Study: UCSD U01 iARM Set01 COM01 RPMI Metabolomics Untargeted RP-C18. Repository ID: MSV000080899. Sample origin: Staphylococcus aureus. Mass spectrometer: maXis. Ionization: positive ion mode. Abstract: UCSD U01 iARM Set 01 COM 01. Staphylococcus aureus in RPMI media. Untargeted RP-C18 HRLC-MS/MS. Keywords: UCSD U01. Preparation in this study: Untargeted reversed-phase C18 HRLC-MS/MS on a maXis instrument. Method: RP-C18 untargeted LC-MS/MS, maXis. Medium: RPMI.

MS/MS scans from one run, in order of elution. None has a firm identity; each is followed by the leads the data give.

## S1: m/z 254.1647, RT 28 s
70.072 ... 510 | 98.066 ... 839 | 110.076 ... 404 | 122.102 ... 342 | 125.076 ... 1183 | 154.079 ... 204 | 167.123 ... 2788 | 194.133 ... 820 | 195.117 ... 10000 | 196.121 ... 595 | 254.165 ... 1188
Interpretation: Best ion formula, uncertain: C11H20N5O2+. A better scan would help confirm this. Much of the strong signal is not assigned to this ion.

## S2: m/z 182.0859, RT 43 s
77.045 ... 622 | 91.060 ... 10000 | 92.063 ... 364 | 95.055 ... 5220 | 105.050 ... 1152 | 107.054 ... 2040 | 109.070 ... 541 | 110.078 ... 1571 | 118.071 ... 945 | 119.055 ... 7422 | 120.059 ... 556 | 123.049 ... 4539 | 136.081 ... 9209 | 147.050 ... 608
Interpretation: Mass differences fit CH2O2 to 136.081, C2H5NO2 to 107.054.

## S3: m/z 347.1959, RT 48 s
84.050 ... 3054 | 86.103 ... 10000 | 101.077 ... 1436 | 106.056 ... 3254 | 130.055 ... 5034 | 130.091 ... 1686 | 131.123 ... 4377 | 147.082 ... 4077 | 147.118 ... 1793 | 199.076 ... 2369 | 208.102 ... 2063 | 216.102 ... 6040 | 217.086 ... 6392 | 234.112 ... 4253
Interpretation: Ion C14H27N4O6+, likely [M+H]+ of C14H26N4O6; structure open. Much of the strong signal is not assigned to this ion.

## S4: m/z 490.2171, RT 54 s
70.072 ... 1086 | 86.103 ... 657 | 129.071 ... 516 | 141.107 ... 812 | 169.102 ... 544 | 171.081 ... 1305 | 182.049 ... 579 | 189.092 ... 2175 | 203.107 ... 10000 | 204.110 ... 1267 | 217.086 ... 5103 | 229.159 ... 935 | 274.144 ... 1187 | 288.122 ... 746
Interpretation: Low-mass fragments fit 169.102 C13H13+, 129.071 C10H9+.

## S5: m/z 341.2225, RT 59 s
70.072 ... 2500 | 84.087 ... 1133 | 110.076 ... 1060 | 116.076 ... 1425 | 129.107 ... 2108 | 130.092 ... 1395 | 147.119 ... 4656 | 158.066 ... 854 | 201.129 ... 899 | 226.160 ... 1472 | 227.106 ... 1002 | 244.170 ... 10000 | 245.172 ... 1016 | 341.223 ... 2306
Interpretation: Likely prolylprolyllysine, NCCCCC(NC(=O)C1CCCN1C(=O)C1CCCN1)C(=O)O or a close isomer (C16H28N4O4, [M+H]+). Estimated probability 0.79.
Chance of each structure for C16H28N4O4 [M+H]+: 0.38 prolylprolyllysine, NCCCCC(NC(=O)C1CCCN1C(=O)C1CCCN1)C(=O)O; 0.62 other
Peak formulas, by exact mass: 147.119 C11H15+; 201.129 C14H17O+

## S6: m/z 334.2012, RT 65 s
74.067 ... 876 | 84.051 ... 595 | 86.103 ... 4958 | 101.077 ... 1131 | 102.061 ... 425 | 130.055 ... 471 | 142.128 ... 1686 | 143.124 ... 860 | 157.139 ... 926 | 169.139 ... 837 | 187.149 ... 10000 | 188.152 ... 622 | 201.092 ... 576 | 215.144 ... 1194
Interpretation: Ion C14H28N3O6+, likely [M+H]+ of C14H27N3O6; structure open. Much of the strong signal is not assigned to this ion.

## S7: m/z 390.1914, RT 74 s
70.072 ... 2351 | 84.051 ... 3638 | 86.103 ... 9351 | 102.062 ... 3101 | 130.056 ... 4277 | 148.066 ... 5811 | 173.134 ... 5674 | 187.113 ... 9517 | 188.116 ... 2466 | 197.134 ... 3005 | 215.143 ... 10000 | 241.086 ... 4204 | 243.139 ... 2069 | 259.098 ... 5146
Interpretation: Best ion formula, uncertain: C16H28N3O8+. The call may need more than this one scan. Estimated probability 0.69.
Peak formulas, by exact mass: 173.134 C13H17+; 187.113 C13H15O+; 197.134 C15H17+; 215.143 C15H19O+; 241.086 C15H13O3+; 259.098 C15H15O4+

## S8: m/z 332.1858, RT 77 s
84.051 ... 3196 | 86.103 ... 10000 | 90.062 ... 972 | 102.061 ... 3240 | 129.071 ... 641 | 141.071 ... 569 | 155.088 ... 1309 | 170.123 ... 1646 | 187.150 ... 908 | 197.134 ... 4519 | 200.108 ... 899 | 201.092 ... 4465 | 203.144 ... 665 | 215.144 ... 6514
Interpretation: Best ion formula, uncertain: C14H26N3O6+. The call may need more than this one scan. Much of the strong signal is not assigned to this ion.
